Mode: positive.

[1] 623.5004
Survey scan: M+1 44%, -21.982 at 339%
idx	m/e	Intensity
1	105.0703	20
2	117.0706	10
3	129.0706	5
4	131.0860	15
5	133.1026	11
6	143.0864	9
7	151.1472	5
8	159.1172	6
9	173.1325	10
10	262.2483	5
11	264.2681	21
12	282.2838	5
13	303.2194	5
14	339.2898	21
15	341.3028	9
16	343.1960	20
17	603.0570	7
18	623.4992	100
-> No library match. No formula scored well. By mass alone: 173.1325 C13H17+, 159.1172 C12H15+, 143.0864 C11H11+, 131.0860 C10H11+, 129.0706 C10H9+, 117.0706 C9H9+, 105.0703 C8H9+. RT = 95 s CE 15.

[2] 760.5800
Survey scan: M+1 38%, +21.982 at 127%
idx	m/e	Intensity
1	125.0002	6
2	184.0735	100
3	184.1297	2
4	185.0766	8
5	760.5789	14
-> Probably PC 34:2, C42H80NO8P, as [M+H]+. The selected precursor is its M+2 isotope peak. Confidence 0.76. RT = 102 s CE 15.

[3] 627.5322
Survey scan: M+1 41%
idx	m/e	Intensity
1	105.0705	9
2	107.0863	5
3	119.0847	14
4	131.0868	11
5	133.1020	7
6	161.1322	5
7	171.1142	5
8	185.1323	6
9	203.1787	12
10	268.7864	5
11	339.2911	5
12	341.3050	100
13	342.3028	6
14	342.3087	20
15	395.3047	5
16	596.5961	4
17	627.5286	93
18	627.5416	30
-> Best ion formula, uncertain: C41H71O4+. Confidence 0.75. RT = 223 s CE 15.
Peak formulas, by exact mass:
  627.5416: C41H71O4+ precursor
  627.5286: C41H71O4+ precursor
  341.3050: C21H41O3+
  339.2911: C21H39O3+
  203.1787: C15H23+
  185.1323: C14H17+
  161.1322: C12H17+
  133.1020: C10H13+
  131.0868: C10H11+
  119.0847: C9H11+
  107.0863: C8H11+
  105.0705: C8H9+

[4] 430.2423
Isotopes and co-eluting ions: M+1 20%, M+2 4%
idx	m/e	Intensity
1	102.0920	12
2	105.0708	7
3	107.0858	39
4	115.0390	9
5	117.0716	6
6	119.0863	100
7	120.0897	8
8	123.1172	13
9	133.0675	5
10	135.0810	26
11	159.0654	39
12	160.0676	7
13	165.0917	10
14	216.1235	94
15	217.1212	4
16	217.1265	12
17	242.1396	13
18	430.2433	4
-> [M+H]+ of C21H35NO8, probably COC(=O)CCC(=O)OCCN1C(C)(C)CC(OC(=O)CCC(=O)OC)CC1(C)C. This scan alone may not settle the call. Confidence 0.73. RT = 79 s CE 15.
Chance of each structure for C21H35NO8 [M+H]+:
  COC(=O)CCC(=O)OCCN1C(C)(C)CC(OC(=O)CCC(=O)OC)CC1(C)C: 0.73
  other: 0.27
Peak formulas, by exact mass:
  430.2433: C21H36NO8+ precursor
  242.1396: C12H20NO4+ loss of C9H16O4
  216.1235: C10H18NO4+
  165.0917: C10H13O2+
  159.0654: C7H11O4+ from *CCOC(=O)CCC(=O)OC
  135.0810: C9H11O+
  123.1172: C9H15+
  119.0863: C9H11+
  115.0390: C5H7O3+ from *C(=O)CCC(=O)OC
  107.0858: C8H11+
  105.0708: C8H9+
  102.0920: C5H12NO+

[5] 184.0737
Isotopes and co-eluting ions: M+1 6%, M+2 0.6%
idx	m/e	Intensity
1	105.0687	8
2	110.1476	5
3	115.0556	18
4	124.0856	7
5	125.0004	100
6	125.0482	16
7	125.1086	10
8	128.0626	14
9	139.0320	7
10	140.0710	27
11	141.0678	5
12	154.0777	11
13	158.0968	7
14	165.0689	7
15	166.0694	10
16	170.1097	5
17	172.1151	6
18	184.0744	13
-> Best ion formula, uncertain: C5H15NO4P+. This scan alone may not settle the call. Confidence 0.74. RT = 176 s CE 15.
Chance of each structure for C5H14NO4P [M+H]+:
  Phosphocholine, C[N+](C)(C)CCOP(=O)([O-])O: 0.18
  other: 0.82
Peak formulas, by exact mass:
  184.0744: C5H15NO4P+ precursor
  141.0678: C4H14O3P+ loss of HNCO
  125.0004: C2H6O4P+ loss of C3H9N

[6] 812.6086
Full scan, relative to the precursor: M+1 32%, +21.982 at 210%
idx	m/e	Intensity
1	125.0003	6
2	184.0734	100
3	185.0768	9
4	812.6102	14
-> [M+H]+ of PC 38:3, C46H86NO8P. This scan alone may not settle the call. Confidence 0.93. RT = 104 s CE 15.
Peak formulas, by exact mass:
  812.6102: C46H87NO8P+ precursor
  184.0734: C5H15NO4P+
  125.0003: C2H6O4P+

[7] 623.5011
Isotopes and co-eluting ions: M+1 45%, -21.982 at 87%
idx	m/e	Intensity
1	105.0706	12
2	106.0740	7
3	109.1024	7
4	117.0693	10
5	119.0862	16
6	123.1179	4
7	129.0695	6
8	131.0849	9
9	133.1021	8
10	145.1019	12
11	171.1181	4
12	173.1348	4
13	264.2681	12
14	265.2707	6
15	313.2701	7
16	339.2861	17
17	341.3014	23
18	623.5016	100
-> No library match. No formula scored well. By mass alone: 171.1181 C13H15+, 145.1019 C11H13+, 133.1021 C10H13+, 129.0695 C10H9+, 123.1179 C9H15+, 119.0862 C9H11+, 109.1024 C8H13+, 105.0706 C8H9+. RT = 130 s CE 15.

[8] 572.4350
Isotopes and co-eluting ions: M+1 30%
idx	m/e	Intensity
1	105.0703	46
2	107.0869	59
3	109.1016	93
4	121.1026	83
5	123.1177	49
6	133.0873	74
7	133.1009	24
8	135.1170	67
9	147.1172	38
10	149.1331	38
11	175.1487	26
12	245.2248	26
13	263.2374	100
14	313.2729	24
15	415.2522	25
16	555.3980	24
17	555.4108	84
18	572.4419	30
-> Ion C28H62NO10+, likely [M+NH4]+ of C28H58O10; structure open. This scan alone may not settle the call. Confidence 0.70. RT = 85 s CE 15.
Chance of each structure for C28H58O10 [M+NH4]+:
  CCCCCCCCCCOCCOCCOCCOCCOCCOCCOCCOCCOCCO: 0.24
  other: 0.76
Peak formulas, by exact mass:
  572.4419: C28H62NO10+ precursor
  555.4108: C28H59O10+ loss of NH3
  415.2522: C18H39O10+ loss of C10H23N
  313.2729: C19H37O3+
  263.2374: C18H31O+
  175.1487: C13H19+
  149.1331: C11H17+
  147.1172: C11H15+
  135.1170: C10H15+
  133.1009: C10H13+
  133.0873: C6H13O3+
  123.1177: C9H15+
  121.1026: C9H13+
  109.1016: C8H13+
  107.0869: C8H11+
  105.0703: C8H9+

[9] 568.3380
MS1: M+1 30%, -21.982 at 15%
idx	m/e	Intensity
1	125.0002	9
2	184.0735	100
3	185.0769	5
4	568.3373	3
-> Probably LPC 22:6, C30H50NO7P, as [M+H]+. Confidence 0.87. RT = 112 s CE 15.
Peak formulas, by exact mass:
  568.3373: C30H51NO7P+ precursor
  184.0735: C5H15NO4P+
  125.0002: C2H6O4P+

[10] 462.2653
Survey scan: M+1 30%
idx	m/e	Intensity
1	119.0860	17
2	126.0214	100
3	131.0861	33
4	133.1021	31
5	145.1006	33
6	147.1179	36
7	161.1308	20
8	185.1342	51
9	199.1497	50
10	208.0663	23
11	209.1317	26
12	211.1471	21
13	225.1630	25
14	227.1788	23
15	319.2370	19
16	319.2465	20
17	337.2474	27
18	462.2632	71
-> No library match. No formula scored well. By mass alone: 147.1179 C11H15+, 133.1021 C10H13+, 131.0861 C10H11+, 119.0860 C9H11+. RT = 209 s CE 15.

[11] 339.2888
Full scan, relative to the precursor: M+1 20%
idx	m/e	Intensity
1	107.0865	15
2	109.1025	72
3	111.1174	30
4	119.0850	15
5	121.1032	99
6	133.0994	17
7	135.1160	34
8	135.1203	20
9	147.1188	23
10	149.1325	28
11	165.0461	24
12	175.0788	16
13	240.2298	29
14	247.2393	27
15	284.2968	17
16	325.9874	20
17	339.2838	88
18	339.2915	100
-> Best ion formula, uncertain: C21H39O3+. Much of the strong signal is not assigned to this ion. RT = 74 s CE 15.

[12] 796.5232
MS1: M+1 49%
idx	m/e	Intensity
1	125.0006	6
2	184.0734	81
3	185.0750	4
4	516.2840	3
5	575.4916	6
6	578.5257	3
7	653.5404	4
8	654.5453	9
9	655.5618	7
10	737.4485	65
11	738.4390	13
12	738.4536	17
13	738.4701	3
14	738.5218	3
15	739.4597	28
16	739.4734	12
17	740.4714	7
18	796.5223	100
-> Probably PC 34:2, C42H80NO8P, as [M+K]+. This ion alone may not settle the call. Confidence 0.87. RT = 169 s CE 15.
Peak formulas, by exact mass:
  796.5223: C42H80KNO8P+ precursor
  739.4734: C39H73KO8P+ loss of C3H7N
  739.4597: C38H71KNO8P+•
  737.4485: C39H71KO8P+ loss of C3H9N

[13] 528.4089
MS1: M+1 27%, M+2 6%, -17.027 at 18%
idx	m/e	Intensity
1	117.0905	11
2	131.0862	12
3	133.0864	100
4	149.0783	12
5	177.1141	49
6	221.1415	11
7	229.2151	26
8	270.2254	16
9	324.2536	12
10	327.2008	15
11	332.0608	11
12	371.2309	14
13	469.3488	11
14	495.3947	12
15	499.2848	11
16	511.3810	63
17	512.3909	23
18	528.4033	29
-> Best ion formula, uncertain: C26H58NO9+. Confidence 0.75. RT = 85 s CE 15.
Peak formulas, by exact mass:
  371.2309: C16H35O9+ loss of C10H23N
  327.2008: C14H31O8+
  229.2151: C14H29O2+
  221.1415: C13H19NO2+•
  177.1141: C11H15NO+•
  133.0864: C6H13O3+
  131.0862: C10H11+
  117.0905: C6H13O2+

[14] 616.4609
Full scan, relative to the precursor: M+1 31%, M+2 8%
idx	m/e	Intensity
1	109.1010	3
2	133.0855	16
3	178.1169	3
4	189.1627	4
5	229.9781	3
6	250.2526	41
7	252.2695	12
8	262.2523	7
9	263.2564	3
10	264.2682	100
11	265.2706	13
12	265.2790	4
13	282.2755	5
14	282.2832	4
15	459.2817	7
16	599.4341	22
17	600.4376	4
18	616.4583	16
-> Ion formula C30H66NO11+; adduct and structure open. Class: Organooxygen compounds. This scan alone may not settle the call. Confidence 0.97. RT = 86 s CE 15.
Peak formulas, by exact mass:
  616.4583: C30H66NO11+ precursor
  599.4341: C30H63O11+ loss of NH3
  459.2817: C20H43O11+ loss of C10H23N
  264.2682: C18H34N+
  262.2523: C18H32N+
  252.2695: C17H34N+
  250.2526: C17H32N+
  133.0855: C6H13O3+

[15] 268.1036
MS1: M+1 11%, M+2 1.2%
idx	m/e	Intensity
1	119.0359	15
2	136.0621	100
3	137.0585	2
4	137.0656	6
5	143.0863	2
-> [M+H]+ of C10H13N5O4; best candidate, uncertain: Adenosine, Nc1ncnc2c1ncn2C1OC(CO)C(O)C1O. Confidence 0.65. RT = 224 s CE 15.
Chance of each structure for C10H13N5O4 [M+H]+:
  Adenosine, Nc1ncnc2c1ncn2C1OC(CO)C(O)C1O: 0.65
  other: 0.35
Peak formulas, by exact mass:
  136.0621: C5H6N5+ loss of C5H8O4
  119.0359: C5H3N4+ loss of C5H11NO4

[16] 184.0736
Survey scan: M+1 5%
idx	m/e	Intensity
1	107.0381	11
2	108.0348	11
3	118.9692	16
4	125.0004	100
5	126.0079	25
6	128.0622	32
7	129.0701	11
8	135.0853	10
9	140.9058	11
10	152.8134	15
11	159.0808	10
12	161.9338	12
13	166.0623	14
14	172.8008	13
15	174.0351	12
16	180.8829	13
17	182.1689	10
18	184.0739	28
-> Ion formula C5H15NO4P+; adduct and structure open. This scan alone may not settle the call. RT = 208 s CE 15.

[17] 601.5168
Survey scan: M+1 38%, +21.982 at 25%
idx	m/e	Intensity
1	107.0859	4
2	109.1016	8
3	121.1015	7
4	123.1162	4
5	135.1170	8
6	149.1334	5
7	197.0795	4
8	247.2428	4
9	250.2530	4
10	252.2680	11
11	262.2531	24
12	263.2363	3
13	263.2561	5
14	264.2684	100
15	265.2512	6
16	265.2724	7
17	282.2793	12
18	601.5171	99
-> Best ion formula, uncertain: C39H69O4+. This spectrum alone may not be enough to confirm it. Much of the strong signal is not assigned to this ion. RT = 76 s CE 15.

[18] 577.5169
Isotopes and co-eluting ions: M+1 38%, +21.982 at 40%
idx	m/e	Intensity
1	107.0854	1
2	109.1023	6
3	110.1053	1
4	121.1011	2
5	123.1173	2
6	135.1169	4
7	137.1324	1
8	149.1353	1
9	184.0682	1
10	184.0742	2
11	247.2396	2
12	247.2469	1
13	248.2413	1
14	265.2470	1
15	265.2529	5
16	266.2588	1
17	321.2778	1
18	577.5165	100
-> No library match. No formula scored well. By mass alone: 137.1324 C10H17+, 135.1169 C10H15+, 123.1173 C9H15+, 121.1011 C9H13+, 109.1023 C8H13+, 107.0854 C8H11+. RT = 125 s CE 15.

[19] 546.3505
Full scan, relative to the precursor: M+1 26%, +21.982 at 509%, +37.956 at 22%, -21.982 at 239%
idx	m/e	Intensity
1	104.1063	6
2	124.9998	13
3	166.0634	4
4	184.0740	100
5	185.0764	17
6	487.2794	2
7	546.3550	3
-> A weak lead: LPC 20:3, C28H52NO7P, [M+H]+. This scan alone may not settle the call. Confidence 0.67. RT = 184 s CE 15.
Peak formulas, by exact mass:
  546.3550: C28H53NO7P+ precursor
  184.0740: C5H15NO4P+
  124.9998: C2H6O4P+
  104.1063: C5H14NO+

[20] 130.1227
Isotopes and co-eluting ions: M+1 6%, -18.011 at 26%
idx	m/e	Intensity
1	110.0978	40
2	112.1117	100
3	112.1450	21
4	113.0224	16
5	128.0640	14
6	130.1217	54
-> Ion C7H16NO+, likely [M+H]+ of C7H15NO; structure open. Confidence 0.72. RT = 213 s CE 15.
Chance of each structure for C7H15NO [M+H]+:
  (1-methylpiperidin-4-yl)methanol, CN1CCC(CO)CC1: 0.15
  1,3,4-trimethylpyrrolidin-3-ol, CC1CN(C)CC1(C)O: 0.06
  1-ethylpiperidin-4-ol, CCN1CCC(O)CC1: 0.03
  other: 0.76
Peak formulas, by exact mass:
  130.1217: C7H16NO+ precursor
  112.1117: C7H14N+ loss of H2O

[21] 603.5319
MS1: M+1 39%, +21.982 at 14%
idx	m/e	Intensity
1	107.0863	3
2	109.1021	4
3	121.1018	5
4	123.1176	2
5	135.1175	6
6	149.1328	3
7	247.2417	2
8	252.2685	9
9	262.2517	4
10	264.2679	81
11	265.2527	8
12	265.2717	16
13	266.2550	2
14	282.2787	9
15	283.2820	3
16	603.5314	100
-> Best ion formula, uncertain: C39H71O4+. This scan alone may not settle the call. RT = 84 s CE 15.

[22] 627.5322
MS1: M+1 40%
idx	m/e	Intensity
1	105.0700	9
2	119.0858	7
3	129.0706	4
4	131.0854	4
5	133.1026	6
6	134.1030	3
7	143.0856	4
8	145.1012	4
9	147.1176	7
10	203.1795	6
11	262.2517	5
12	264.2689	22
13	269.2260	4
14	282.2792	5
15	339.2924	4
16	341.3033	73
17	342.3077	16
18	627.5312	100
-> Best ion formula, uncertain: C41H71O4+. RT = 116 s CE 15.
Peak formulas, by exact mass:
  627.5312: C41H71O4+ precursor
  341.3033: C21H41O3+
  339.2924: C21H39O3+
  269.2260: C20H29+
  203.1795: C15H23+
  147.1176: C11H15+
  145.1012: C11H13+
  143.0856: C11H11+
  133.1026: C10H13+
  131.0854: C10H11+
  129.0706: C10H9+
  119.0858: C9H11+
  105.0700: C8H9+

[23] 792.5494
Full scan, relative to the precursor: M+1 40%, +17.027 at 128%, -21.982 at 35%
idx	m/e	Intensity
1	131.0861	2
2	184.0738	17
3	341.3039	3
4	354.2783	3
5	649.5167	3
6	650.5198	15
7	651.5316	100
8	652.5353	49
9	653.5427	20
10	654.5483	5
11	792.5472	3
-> Ion formula C45H79NO8P+; adduct and structure open. Confidence 0.95. RT = 106 s CE 15.
Peak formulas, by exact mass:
  792.5472: C45H79NO8P+ precursor
  184.0738: C5H15NO4P+

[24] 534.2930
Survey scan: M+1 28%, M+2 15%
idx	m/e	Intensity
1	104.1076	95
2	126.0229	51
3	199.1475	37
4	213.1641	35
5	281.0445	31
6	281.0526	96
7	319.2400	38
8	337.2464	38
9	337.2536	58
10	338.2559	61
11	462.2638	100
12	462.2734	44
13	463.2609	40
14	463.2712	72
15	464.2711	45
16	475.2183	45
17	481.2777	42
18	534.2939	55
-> Ion formula C24H50KNO7P+; adduct and structure open. This ion alone may not settle the call. RT = 215 s CE 15.

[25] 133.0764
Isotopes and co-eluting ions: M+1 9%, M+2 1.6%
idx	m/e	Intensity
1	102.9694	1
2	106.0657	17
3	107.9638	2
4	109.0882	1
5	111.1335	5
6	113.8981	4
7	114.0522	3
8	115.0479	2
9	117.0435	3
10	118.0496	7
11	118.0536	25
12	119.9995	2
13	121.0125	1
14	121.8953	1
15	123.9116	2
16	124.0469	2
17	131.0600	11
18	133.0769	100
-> [M+H]+ of C8H8N2; best candidate, uncertain: 5-Methylbenzimidazole, Cc1ccc2nc[nH]c2c1. This scan alone may not settle the call. Confidence 0.66. RT = 93 s CE 15.
Chance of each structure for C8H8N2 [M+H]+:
  5-Methylbenzimidazole, Cc1ccc2nc[nH]c2c1: 0.66
  4-methyl-1H-benzimidazole, Cc1cccc2[nH]cnc12: 0.07
  other: 0.27
Peak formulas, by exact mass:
  133.0769: C8H9N2+ precursor
  118.0536: C7H6N2+•
  106.0657: C7H8N+ loss of HCN

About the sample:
Mass spectrometer: Waters SYNAPT G2-S
